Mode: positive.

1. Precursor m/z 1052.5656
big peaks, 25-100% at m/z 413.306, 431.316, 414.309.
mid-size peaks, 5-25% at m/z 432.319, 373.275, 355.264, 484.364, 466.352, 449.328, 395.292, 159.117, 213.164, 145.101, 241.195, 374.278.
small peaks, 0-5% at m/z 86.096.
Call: Ion C50H86NO22+, likely [M+NH4]+ of C50H82O22; structure open. Estimated probability 0.81. Eluted at 232 s.
Ranked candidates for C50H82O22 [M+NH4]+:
0.14 CC(CCC1(O)OC2CC3C4CC=C5CC(OC6OC(CO)C(OC7OCC(O)(CO)C7O)C(O)C6OC6OC(C)C(O)C(O)C6O)CCC5(C)C4CCC3(C)C2C1C)COC1OC(CO)C(O)C(O)C1O
0.86 something else
Annotated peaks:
m/z 145.101 C11H13+
m/z 159.117 C12H15+
m/z 213.164 C16H21+
m/z 241.195 C18H25+
m/z 355.264 C24H35O2+
m/z 373.275 C24H37O3+
m/z 413.306 C27H41O3+
m/z 431.316 C27H43O4+
m/z 449.328 C27H45O5+
m/z 466.352 C27H48NO5+
m/z 484.364 C27H50NO6+

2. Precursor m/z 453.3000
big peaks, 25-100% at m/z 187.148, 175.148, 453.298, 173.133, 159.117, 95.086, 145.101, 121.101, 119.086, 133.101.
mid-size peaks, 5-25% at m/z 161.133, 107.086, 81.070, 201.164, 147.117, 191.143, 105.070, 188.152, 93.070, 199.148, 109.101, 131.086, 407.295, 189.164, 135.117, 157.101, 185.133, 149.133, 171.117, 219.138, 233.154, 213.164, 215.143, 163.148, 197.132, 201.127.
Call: Tentative composition C27H42NaO4+. Another ion of the same compound would help confirm this. Estimated probability 0.83. Eluted at 242 s.
Annotated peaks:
m/z 81.070 C6H9+
m/z 93.070 C7H9+
m/z 95.086 C7H11+
m/z 105.070 C8H9+
m/z 107.086 C8H11+
m/z 109.101 C8H13+
m/z 119.086 C9H11+
m/z 131.086 C10H11+
m/z 135.117 C10H15+
m/z 145.101 C11H13+
m/z 147.117 C11H15+
m/z 149.133 C11H17+
m/z 157.101 C12H13+
m/z 159.117 C12H15+
m/z 161.133 C12H17+
m/z 163.148 C12H19+
m/z 171.117 C13H15+
m/z 173.133 C13H17+
m/z 175.148 C13H19+
m/z 185.133 C14H17+
m/z 187.148 C14H19+
m/z 189.164 C14H21+
m/z 191.143 C13H19O+
m/z 197.132 C15H17+
m/z 199.148 C15H19+
m/z 201.127 C14H17O+
m/z 201.164 C15H21+
m/z 213.164 C16H21+
m/z 215.143 C15H19O+
m/z 219.138 C14H19O2+
m/z 233.154 C15H21O2+
m/z 453.298 C27H42NaO4+ precursor

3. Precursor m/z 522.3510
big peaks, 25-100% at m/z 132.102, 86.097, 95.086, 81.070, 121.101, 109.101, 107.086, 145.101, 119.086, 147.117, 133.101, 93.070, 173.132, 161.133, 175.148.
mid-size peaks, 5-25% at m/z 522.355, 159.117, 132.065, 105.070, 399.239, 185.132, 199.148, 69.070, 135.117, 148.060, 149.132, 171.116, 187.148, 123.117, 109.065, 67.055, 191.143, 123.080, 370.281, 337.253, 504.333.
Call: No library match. No confident formula. Fragments with one fitting formula: 173.132 C13H17+, 171.116 C13H15+, 161.133 C12H17+, 159.117 C12H15+, 149.132 C11H17+, 147.117 C11H15+, 145.101 C11H13+, 135.117 C10H15+, 132.065 C5H10NO3+, 123.117 C9H15+, 119.086 C9H11+, 109.101 C8H13+, 107.086 C8H11+, 105.070 C8H9+, 95.086 C7H11+, 93.070 C7H9+, 86.097 C5H12N+, 81.070 C6H9+, 69.070 C5H9+, 67.055 C5H7+. Eluted at 251 s.

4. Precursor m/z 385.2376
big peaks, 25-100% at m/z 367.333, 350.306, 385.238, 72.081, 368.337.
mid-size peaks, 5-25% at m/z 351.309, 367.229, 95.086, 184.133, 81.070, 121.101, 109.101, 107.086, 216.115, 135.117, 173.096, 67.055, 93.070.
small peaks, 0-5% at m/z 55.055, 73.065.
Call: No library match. No confident formula. Fragments with one fitting formula: 135.117 C10H15+, 109.101 C8H13+, 107.086 C8H11+, 95.086 C7H11+, 93.070 C7H9+, 81.070 C6H9+, 72.081 C4H10N+, 67.055 C5H7+. Eluted at 254 s.

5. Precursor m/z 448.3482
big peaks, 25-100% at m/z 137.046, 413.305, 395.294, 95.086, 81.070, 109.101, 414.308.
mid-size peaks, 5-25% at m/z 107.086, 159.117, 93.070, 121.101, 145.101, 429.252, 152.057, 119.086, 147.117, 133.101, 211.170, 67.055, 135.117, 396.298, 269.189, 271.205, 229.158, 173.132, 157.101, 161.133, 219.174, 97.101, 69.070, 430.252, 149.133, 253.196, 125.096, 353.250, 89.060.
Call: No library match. No confident formula. Fragments with one fitting formula: 173.132 C13H17+, 161.133 C12H17+, 159.117 C12H15+, 157.101 C12H13+, 149.133 C11H17+, 147.117 C11H15+, 145.101 C11H13+, 135.117 C10H15+, 119.086 C9H11+, 109.101 C8H13+, 107.086 C8H11+, 97.101 C7H13+, 95.086 C7H11+, 93.070 C7H9+, 89.060 C4H9O2+, 81.070 C6H9+, 69.070 C5H9+, 67.055 C5H7+. Eluted at 257 s.

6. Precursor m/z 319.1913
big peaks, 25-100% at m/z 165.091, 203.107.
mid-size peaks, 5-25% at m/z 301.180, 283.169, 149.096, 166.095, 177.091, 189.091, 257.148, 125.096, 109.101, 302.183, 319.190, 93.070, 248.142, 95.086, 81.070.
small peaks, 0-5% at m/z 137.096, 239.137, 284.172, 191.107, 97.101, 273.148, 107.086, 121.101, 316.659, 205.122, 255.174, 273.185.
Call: Ion C19H27O4+, likely [M+H]+ of C19H26O4; structure open. Estimated probability 0.84. Eluted at 259 s.
Ranked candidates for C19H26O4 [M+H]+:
0.12 Cc1c(C)c2c(c(C)c1O)C=CC(C)(CCCC(C)C(=O)O)O2 (in silico)
0.88 something else
Annotated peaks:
m/z 81.070 C6H9+
m/z 93.070 C7H9+
m/z 95.086 C7H11+
m/z 97.101 C7H13+
m/z 107.086 C8H11+
m/z 109.101 C8H13+
m/z 125.096 C8H13O+ loss of C11H14O3
m/z 137.096 C9H13O+ loss of C10H14O3
m/z 149.096 C10H13O+ loss of C9H14O3
m/z 165.091 C10H13O2+ loss of C9H14O2
m/z 177.091 C11H13O2+ loss of C8H14O2
m/z 189.091 C12H13O2+ loss of C7H14O2
m/z 191.107 C12H15O2+ loss of C7H12O2
m/z 203.107 C13H15O2+ loss of C6H12O2
m/z 205.122 C13H17O2+ loss of C6H10O2
m/z 255.174 C18H23O+ loss of CH2O2 + H2O
m/z 273.148 C17H21O3+ loss of C2H6O
m/z 273.185 C18H25O2+ loss of CH2O2
m/z 283.169 C19H23O2+ loss of 2 H2O
m/z 301.180 C19H25O3+ loss of H2O
m/z 319.190 C19H27O4+ precursor

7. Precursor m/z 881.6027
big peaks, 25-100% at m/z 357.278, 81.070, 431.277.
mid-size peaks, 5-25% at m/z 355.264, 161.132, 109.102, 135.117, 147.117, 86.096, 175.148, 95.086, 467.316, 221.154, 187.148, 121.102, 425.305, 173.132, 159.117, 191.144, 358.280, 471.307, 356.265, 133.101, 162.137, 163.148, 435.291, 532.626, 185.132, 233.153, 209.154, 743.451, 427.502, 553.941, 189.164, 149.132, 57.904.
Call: Tentative composition C46H86N2NaO12+. Another ion of the same compound would help confirm this. Estimated probability 0.51. Eluted at 269 s.
Annotated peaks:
m/z 81.070 C6H9+
m/z 86.096 C5H12N+
m/z 95.086 C7H11+
m/z 109.102 C8H13+
m/z 135.117 C10H15+
m/z 147.117 C11H15+
m/z 149.132 C11H17+
m/z 159.117 C12H15+
m/z 161.132 C12H17+
m/z 163.148 C12H19+
m/z 173.132 C13H17+
m/z 175.148 C13H19+
m/z 185.132 C14H17+
m/z 187.148 C14H19+
m/z 189.164 C14H21+
m/z 191.144 C13H19O+
m/z 209.154 C13H21O2+
m/z 221.154 C14H21O2+
m/z 355.264 C24H35O2+
m/z 435.291 C29H39O3+

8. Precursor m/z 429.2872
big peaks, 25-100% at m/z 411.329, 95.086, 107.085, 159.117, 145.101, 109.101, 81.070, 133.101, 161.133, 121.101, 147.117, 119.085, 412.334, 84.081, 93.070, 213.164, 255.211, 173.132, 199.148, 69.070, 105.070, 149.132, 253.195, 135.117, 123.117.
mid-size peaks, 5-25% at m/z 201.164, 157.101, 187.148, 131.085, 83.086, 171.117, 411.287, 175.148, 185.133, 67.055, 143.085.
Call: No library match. No confident formula. Fragments with one fitting formula: 173.132 C13H17+, 171.117 C13H15+, 161.133 C12H17+, 159.117 C12H15+, 157.101 C12H13+, 149.132 C11H17+, 147.117 C11H15+, 145.101 C11H13+, 143.085 C11H11+, 135.117 C10H15+, 131.085 C10H11+, 123.117 C9H15+, 119.085 C9H11+, 109.101 C8H13+, 107.085 C8H11+, 105.070 C8H9+, 95.086 C7H11+, 93.070 C7H9+, 84.081 C5H10N+, 83.086 C6H11+, 81.070 C6H9+, 69.070 C5H9+, 67.055 C5H7+. Eluted at 278 s.

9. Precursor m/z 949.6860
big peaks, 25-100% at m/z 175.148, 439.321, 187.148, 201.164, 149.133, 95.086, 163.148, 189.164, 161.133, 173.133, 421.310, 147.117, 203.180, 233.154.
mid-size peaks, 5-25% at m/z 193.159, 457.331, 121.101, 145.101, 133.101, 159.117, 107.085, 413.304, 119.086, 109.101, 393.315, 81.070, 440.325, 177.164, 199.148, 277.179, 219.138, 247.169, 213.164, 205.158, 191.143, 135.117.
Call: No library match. No confident formula. Fragments with one fitting formula: 173.133 C13H17+, 163.148 C12H19+, 161.133 C12H17+, 159.117 C12H15+, 149.133 C11H17+, 147.117 C11H15+, 145.101 C11H13+, 135.117 C10H15+, 119.086 C9H11+, 109.101 C8H13+, 107.085 C8H11+, 95.086 C7H11+, 81.070 C6H9+. Eluted at 285 s.

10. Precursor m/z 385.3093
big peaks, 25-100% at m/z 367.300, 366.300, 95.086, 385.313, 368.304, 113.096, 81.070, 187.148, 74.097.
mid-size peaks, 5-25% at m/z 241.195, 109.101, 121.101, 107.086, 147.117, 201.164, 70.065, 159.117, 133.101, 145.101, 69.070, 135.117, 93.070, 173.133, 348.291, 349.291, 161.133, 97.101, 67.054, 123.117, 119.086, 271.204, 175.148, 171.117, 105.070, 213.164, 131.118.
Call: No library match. No confident formula. Losses from the precursor: H2O to 367.300. Fragments with one fitting formula: 173.133 C13H17+, 171.117 C13H15+, 161.133 C12H17+, 159.117 C12H15+, 147.117 C11H15+, 145.101 C11H13+, 135.117 C10H15+, 123.117 C9H15+, 119.086 C9H11+, 109.101 C8H13+, 107.086 C8H11+, 105.070 C8H9+, 97.101 C7H13+, 95.086 C7H11+, 93.070 C7H9+, 81.070 C6H9+, 74.097 C4H12N+, 70.065 C4H8N+, 69.070 C5H9+, 67.054 C5H7+. Eluted at 292 s.

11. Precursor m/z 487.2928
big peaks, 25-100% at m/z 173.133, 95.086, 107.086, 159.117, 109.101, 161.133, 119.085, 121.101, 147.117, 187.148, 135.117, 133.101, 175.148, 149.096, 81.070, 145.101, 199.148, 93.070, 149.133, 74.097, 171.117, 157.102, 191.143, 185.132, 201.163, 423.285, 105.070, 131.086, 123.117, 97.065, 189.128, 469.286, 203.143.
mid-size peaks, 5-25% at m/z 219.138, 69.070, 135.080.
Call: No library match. Candidate ion formulas, none certain: C24H44N2O6P+ 0.11. Fragments with one fitting formula: 173.133 C13H17+, 171.117 C13H15+, 161.133 C12H17+, 159.117 C12H15+, 157.102 C12H13+, 149.133 C11H17+, 147.117 C11H15+, 145.101 C11H13+, 135.117 C10H15+, 131.086 C10H11+, 123.117 C9H15+, 119.085 C9H11+, 109.101 C8H13+, 107.086 C8H11+, 105.070 C8H9+, 95.086 C7H11+, 93.070 C7H9+, 81.070 C6H9+, 74.097 C4H12N+, 69.070 C5H9+. Eluted at 292 s.

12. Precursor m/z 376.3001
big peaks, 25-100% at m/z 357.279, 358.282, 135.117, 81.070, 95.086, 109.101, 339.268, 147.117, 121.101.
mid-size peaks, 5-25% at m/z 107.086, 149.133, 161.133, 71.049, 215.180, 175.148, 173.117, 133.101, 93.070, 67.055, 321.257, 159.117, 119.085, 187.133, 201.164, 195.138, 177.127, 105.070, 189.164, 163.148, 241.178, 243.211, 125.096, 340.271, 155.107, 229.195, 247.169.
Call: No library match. No confident formula. Fragments with one fitting formula: 163.148 C12H19+, 161.133 C12H17+, 159.117 C12H15+, 149.133 C11H17+, 147.117 C11H15+, 135.117 C10H15+, 119.085 C9H11+, 109.101 C8H13+, 107.086 C8H11+, 105.070 C8H9+, 95.086 C7H11+, 93.070 C7H9+, 81.070 C6H9+, 67.055 C5H7+. Eluted at 299 s.

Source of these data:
Sample origin: Mus musculus
Mass spectrometer: Q Exactive
Study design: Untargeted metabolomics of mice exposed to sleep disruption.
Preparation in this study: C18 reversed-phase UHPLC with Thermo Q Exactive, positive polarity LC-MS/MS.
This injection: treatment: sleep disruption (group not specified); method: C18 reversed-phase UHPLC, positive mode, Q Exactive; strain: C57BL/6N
Data set: ONR MouseStudy
Tags: Sleep disruption
